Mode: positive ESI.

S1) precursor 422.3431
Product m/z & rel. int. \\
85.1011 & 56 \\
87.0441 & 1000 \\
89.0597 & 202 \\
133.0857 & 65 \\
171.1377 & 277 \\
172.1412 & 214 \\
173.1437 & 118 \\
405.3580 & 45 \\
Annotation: Fragments with one fitting formula: 171.1377 C10H19O2+, 133.0857 C6H13O3+, 89.0597 C4H9O2+, 87.0441 C4H7O2+, 85.1011 C6H13+. Often a marker: 89.0597 (polyethylene glycol unit); isomers are possible. No confident formula. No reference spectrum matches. Eluted at 7.4 min.

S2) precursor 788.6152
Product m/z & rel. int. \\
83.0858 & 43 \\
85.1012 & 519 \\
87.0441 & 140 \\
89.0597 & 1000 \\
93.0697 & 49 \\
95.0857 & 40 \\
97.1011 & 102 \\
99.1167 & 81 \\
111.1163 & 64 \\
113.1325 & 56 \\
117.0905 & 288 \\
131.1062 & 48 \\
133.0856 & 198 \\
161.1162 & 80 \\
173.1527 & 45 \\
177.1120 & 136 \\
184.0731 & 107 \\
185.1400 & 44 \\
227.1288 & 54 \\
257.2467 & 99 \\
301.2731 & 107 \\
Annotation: Fragments with one fitting formula: 133.0856 C6H13O3+, 113.1325 C8H17+, 111.1163 C8H15+, 99.1167 C7H15+, 97.1011 C7H13+, 89.0597 C4H9O2+, 87.0441 C4H7O2+, 85.1012 C6H13+. Often a marker: 133.0856 (polyethylene glycol unit), 89.0597 (polyethylene glycol unit); isomers are possible. No confident formula. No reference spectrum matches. Eluted at 7.4 min.

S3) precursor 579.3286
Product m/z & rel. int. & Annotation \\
145.0049 & 92 & C5H6O3P+ \\
152.9947 & 229 & C3H6O5P+ \\
162.9790 & 196 & C4H4O5P+ \\
180.9895 & 823 & C4H6O6P+ \\
188.9946 & 74 & C6H6O5P+ \\
191.0100 & 78 & C6H8O5P+ \\
207.0053 & 79 & C6H8O6P+ \\
216.9895 & 135 & C7H6O6P+ \\
219.0054 & 182 & C7H8O6P+ \\
235.0001 & 717 & C7H8O7P+ \\
237.0521 & 90 & C8H14O6P+ \\
244.9845 & 276 & C8H6O7P+ \\
262.9951 & 1000 & C8H8O8P+ \\
319.0578 & 119 &  \\
375.1202 & 62 &  \\
393.1307 & 48 & C16H26O9P+ \\
449.1935 & 88 & C20H34O9P+ \\
Annotation: Ion C28H52O10P+, likely [M+H]+ of C28H51O10P; structure open. Estimated probability 0.86. Eluted at 7.4 min.
Structure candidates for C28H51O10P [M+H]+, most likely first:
  0.18 CCCCOC(=O)CC(C(=O)OCCCC)P(=O)(OCCCC)C(CC(=O)OCCCC)C(=O)OCCCC (in silico)
  0.82 none of these

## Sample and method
Source given for the study: Homo sapiens
Instrument: Q Exactive
Material: surface swab
Setting: house
Extract: ethanol
Data set: Homechem LCMS data
Tags: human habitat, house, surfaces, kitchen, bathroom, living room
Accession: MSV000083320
